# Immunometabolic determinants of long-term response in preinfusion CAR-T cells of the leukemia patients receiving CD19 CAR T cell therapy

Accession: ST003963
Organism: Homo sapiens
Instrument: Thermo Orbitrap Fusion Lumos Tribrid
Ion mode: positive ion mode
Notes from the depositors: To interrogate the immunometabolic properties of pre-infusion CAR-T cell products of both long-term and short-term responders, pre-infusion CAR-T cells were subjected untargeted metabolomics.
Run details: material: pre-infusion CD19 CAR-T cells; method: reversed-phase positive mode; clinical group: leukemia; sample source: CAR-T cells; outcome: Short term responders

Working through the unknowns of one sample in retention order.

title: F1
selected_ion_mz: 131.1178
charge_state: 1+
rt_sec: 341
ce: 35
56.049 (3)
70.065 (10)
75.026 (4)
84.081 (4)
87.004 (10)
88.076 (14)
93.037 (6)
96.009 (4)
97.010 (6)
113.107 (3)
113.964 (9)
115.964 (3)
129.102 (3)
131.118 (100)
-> The ion is C6H15N2O+. Possibly formed in the source.

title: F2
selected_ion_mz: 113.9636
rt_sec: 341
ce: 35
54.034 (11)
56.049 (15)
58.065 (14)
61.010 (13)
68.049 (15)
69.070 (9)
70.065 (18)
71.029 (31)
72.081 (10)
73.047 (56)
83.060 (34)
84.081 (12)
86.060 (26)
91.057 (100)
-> Formula: undetermined. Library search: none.

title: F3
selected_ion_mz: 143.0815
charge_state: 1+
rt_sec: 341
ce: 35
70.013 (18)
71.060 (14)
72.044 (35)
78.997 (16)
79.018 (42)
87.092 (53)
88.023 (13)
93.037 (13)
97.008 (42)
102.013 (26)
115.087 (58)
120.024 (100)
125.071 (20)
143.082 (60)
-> The ion is C6H11N2O2+.

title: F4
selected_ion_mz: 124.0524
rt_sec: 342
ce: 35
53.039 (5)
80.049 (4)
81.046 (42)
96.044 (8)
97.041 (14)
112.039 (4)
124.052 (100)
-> Losses from the precursor: HCN to 97.041, HNCO to 81.046. Fragments with one fitting formula: 96.044 C5H6NO+, 80.049 C5H6N+, 53.039 C4H5+. Tentative formulas, best first: C3H11NO2P+ 0.13. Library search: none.

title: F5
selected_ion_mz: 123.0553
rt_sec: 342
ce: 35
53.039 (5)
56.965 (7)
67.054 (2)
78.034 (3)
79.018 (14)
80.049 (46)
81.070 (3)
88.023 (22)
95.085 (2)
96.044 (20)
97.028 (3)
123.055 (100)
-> Likely Nicotinamide, NC(=O)c1cccnc1 (C6H6N2O, [M+H]+). Likely class: Pyridines and derivatives.
Structure candidates for C6H6N2O [M+H]+, most likely first: 0.87 Nicotinamide, NC(=O)c1cccnc1; 0.13 other
Peak formulas, by exact mass: 123.055 = C6H7N2O+ (precursor); 96.044 = C5H6NO+ loss of HCN; 80.049 = C5H6N+ loss of HNCO; 79.018 = C5H3O+ loss of CH4N2; 78.034 = C5H4N+ loss of CH3NO; 67.054 = C5H7+ loss of CN2O; 53.039 = C4H5+ loss of C2H2N2O

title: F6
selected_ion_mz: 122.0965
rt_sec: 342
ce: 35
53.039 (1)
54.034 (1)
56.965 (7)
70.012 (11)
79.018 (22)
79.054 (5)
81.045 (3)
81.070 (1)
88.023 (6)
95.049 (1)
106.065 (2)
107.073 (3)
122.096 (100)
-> Ion C8H12N+, likely [M+H]+ of C8H11N; structure open.

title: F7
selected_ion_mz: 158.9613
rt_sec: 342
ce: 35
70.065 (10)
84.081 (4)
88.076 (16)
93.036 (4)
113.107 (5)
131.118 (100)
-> Reads as iron adduct ion (FeC3H5NO3+). This scan alone may not settle the call. The spectrum may be mixed.

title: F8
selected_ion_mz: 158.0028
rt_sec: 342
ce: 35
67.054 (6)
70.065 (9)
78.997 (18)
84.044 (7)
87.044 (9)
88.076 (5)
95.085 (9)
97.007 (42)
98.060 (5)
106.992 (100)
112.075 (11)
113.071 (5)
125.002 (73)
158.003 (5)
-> Formula: undetermined. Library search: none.
